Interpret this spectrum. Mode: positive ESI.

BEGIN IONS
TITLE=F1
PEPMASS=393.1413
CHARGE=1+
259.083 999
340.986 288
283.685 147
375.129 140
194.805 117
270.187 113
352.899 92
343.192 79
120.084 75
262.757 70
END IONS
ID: Ion C17H21N4O7+, likely [M+H]+ of C17H20N4O7; structure open. A better scan would help confirm this. Estimated probability 0.75. Retention 329 s.
Assigned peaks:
375.129 C17H19N4O6+ (loss of H2O)
259.083 C12H11N4O3+ (loss of C5H10O4)
Chance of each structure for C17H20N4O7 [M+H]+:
Cc1cc2nc3c(=O)[nH]c(=O)nc-3n(CC(O)C(O)C(O)CO)c2cc1CO (0.14)
Riboflavol, Cc1cc2nc3c(=O)n(O)c(=O)nc-3n(CC(O)C(O)C(O)CO)c2cc1C (0.13)
COc1cc2c(cc1C)nc1c(=O)[nH]c(=O)nc-1n2CC(O)C(O)C(O)CO (0.05)
none of these (0.68)

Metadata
Organism or sample type: Homo sapiens
Acquired on: LTQ Orbitrap
Method: positive ionization, DDA, LTQ Orbitrap
Treatment: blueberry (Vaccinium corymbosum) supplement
Time: 30 min
Material: urine
Study: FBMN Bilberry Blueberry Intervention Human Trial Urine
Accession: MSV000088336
